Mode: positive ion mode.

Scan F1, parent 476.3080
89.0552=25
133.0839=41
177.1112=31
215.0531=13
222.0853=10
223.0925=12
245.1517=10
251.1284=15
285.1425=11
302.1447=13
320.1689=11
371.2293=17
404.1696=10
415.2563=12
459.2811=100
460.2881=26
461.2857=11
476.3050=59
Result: Best ion formula, uncertain: C20H46NO11+. RT = 2.5 min

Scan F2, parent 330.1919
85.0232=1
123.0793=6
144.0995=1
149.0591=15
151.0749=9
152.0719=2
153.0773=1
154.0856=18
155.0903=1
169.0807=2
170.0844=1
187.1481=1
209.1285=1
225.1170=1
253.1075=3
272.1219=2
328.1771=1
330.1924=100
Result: By mass alone: 154.0856 C8H12NO2+, 151.0749 C9H11O2+. No formula scored well. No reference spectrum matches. RT = 2.4 min

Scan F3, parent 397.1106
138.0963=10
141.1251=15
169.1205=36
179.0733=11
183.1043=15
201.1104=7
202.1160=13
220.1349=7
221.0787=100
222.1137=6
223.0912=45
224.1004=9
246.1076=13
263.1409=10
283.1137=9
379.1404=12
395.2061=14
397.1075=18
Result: Best ion formula, uncertain: C16H22NaO10+. (p = 0.72). RT = 2.6 min.
Assigned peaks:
397.1075: C16H22NaO10+ (precursor)
283.1137: C12H20NaO6+
221.0787: C12H13O4+
201.1104: C10H17O4+
169.1205: C10H17O2+

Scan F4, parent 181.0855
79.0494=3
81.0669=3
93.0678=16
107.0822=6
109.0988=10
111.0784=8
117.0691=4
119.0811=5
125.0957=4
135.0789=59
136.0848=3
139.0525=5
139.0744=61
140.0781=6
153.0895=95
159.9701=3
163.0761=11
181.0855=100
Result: Best ion formula, uncertain: C10H13O3+. Another ion of the same compound would help confirm this. (p = 0.80). RT = 2.7 min.
Assigned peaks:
181.0855: C10H13O3+ (precursor)
153.0895: C9H13O2+
139.0744: C8H11O2+
135.0789: C9H11O+
125.0957: C8H13O+

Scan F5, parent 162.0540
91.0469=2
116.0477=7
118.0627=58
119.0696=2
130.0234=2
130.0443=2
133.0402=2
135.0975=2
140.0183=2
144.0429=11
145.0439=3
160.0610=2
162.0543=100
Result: Precursor loses H2O to 144.0429, CO2 to 118.0627, CH2O2 to 116.0477. No formula scored well. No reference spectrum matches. RT = 2.4 min

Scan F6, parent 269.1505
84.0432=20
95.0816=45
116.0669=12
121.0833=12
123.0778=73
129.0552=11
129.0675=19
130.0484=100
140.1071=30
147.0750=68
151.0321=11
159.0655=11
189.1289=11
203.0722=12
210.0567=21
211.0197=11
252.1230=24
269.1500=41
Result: Composition C13H21N2O4+; not identified further. A better scan would help confirm this. RT = 2.6 min

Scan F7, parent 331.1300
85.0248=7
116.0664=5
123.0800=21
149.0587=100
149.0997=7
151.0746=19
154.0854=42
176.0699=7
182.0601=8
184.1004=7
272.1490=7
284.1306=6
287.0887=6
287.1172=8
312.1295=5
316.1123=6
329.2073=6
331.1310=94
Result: By mass alone: 154.0854 C8H12NO2+, 151.0746 C9H11O2+, 123.0800 C8H11O+. No formula scored well. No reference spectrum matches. RT = 2.4 min

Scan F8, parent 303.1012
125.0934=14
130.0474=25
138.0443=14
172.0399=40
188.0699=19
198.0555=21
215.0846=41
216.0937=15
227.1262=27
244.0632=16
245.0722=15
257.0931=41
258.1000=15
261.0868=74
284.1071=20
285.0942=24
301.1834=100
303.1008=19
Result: Best ion formula, uncertain: C12H19N2O5S+. RT = 2.3 min

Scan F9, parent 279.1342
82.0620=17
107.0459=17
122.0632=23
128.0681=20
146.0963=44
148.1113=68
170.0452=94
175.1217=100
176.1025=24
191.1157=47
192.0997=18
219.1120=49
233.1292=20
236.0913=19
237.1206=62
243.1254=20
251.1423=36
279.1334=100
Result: Best ion formula, uncertain: C14H19N2O4+. (p = 0.55). RT = 2.4 min.
Structure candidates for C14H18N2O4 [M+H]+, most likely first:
COCC(=O)N(c1c(C)cccc1C)N1CCOC1=O, p=0.09
1-(2-methoxycarbonyl-4-pyridinyl)azepane-2-carboxylic acid, COC(=O)c1cc(N2CCCCCC2C(=O)O)ccn1, p=0.04
none of these, p=0.87
Assigned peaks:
279.1334: C14H19N2O4+ (precursor)
237.1206: C12H17N2O3+
219.1120: C12H15N2O2+
192.0997: C11H14NO2+
191.1157: C11H15N2O+
175.1217: C11H15N2+
148.1113: C10H14N+
146.0963: C10H12N+

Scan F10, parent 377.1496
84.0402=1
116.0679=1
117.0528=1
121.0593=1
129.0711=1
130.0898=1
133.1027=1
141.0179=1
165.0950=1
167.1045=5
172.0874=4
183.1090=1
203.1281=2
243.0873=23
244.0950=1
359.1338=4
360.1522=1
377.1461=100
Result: Best ion formula, uncertain: C22H21N2O4+. (p = 0.64). RT = 2.4 min.
Assigned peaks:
377.1461: C22H21N2O4+ (precursor)
244.0950: C14H14NO3+
243.0873: C14H13NO3+•
172.0874: C12H12O+•
167.1045: C10H15O2+
141.0179: C6H5O4+
121.0593: C3H9N2O3+
117.0528: C5H9O3+

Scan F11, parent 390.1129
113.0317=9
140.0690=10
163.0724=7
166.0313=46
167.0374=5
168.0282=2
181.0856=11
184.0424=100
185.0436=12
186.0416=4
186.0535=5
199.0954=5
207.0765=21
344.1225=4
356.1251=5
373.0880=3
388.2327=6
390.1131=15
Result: Composition C18H20N3O5S+; not identified further. A better scan would help confirm this. RT = 2.6 min

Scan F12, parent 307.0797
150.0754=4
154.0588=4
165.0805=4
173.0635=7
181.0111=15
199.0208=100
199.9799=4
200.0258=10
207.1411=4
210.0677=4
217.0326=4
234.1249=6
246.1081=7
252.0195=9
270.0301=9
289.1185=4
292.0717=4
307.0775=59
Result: Composition C13H16NaO7+; not identified further. A better scan would help confirm this. RT = 2.5 min

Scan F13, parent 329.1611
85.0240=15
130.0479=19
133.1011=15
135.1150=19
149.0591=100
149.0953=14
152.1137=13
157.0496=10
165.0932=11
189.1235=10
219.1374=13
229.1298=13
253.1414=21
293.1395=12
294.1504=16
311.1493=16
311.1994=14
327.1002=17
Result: Best ion formula, uncertain: C16H25O7+. A better scan would help confirm this. RT = 2.6 min

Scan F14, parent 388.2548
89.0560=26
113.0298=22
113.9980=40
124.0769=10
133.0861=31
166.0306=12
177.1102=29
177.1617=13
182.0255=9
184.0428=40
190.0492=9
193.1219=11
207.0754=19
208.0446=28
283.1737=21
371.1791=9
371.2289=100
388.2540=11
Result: Best ion formula, uncertain: C16H38NO9+. RT = 2.4 min

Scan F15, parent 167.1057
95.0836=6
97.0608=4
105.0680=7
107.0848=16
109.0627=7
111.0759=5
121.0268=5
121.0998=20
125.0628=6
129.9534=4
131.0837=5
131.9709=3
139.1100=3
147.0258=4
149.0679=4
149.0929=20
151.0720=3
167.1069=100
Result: Precursor loses H2O to 149.0929, CO to 139.1100, 2 H2O to 131.0837, CH2O2 to 121.0998. By mass alone: 121.0998 C9H13+, 107.0848 C8H11+. No formula scored well. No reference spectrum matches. RT = 2.5 min

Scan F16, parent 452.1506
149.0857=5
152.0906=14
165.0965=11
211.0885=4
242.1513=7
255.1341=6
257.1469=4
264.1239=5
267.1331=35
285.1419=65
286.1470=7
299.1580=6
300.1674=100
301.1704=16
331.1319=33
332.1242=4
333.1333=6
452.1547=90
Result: Candidate ion formulas, none certain: C20H26N3O7S+ 0.10. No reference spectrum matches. RT = 2.4 min

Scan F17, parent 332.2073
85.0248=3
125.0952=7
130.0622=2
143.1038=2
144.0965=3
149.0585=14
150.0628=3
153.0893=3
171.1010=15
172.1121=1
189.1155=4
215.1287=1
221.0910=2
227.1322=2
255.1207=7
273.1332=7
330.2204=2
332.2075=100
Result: By mass alone: 171.1010 C9H15O3+, 125.0952 C8H13O+. No formula scored well. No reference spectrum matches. RT = 2.5 min

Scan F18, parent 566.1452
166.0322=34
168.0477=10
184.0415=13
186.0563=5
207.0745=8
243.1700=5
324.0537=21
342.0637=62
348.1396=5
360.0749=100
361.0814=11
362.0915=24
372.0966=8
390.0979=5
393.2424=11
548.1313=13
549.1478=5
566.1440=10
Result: Precursor loses H2O to 548.1313. Candidate ion formulas, none certain: C29H24F3N3O4P+ 0.46; C26H31BrF2N3O4+ 0.17. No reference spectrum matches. RT = 2.5 min

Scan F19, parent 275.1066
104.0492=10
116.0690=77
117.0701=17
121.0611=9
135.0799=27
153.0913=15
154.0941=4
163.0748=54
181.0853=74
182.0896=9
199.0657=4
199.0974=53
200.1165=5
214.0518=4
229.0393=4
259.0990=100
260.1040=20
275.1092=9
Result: By mass alone: 135.0799 C9H11O+, 104.0492 C7H6N+. No formula scored well. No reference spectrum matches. RT = 2.4 min

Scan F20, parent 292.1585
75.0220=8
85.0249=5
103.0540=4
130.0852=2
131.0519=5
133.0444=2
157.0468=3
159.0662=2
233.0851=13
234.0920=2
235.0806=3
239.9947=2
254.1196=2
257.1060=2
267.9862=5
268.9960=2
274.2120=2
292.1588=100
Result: By mass alone: 130.0852 C6H12NO2+, 103.0540 C8H7+. No formula scored well. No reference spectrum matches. RT = 2.4 min

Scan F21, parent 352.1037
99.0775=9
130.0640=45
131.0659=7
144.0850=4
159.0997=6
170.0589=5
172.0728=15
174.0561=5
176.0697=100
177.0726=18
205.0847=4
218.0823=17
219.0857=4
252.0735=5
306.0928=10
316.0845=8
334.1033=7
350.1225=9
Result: Best ion formula, uncertain: C16H18NO8+. Another ion of the same compound would help confirm this. (p = 0.72). RT = 2.5 min.
Assigned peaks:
205.0847: C12H13O3+
176.0697: C10H10NO2+
170.0589: C11H8NO+
130.0640: C9H8N+

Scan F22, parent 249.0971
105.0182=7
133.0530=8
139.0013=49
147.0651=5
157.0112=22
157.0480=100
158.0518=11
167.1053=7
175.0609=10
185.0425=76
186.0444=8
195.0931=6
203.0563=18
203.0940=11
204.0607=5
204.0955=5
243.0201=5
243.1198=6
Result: Ion C10H17O7+, likely [M+H]+ of C10H16O7; structure open. Likely class: Carboxylic acids and derivatives. A better scan would help confirm this. (p = 0.93). RT = 2.6 min.
Structure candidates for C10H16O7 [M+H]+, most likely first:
CCOC(=O)CC(O)(CC(=O)OCC)C(=O)O, p=0.21
5-ethoxy-3-ethoxycarbonyl-3-hydroxy-5-oxopentanoic acid, CCOC(=O)CC(O)(CC(=O)O)C(=O)OCC, p=0.11
2-ethoxy-2-(2-ethoxy-2-oxoethyl)butanedioic acid, CCOC(=O)CC(CC(=O)O)(OCC)C(=O)O, p=0.03
none of these, p=0.65
Assigned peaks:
185.0425: C8H9O5+
157.0480: C7H9O4+
105.0182: C3H5O4+

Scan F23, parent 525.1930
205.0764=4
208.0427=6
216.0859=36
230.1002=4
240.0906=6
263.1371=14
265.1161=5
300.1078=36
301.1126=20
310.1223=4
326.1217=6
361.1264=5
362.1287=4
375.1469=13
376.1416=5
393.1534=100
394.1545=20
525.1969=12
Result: Best ion formula, uncertain: C21H29N6O10+. RT = 2.3 min

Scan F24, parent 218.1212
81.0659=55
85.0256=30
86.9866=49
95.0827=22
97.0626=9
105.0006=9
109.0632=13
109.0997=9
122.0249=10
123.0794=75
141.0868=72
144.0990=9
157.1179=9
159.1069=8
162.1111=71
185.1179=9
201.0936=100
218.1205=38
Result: Best ion formula, uncertain: C10H20NO2S+. This spectrum alone may not be enough to confirm it. Some main peaks are unassigned, so the spectrum may be mixed. RT = 2.6 min

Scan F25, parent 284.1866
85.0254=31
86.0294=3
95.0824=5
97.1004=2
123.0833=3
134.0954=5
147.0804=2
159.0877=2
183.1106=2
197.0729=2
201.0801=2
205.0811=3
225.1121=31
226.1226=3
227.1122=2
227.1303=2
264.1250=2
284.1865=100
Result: Precursor loses C3H9N to 225.1121. By mass alone: 134.0954 C9H12N+, 97.1004 C7H13+. No formula scored well. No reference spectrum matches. RT = 2.7 min

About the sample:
Sample origin: Homo sapiens
MS platform: maXis
Clinical group: healthy
Material: urine
Data set: DrugMetabolism
Keywords: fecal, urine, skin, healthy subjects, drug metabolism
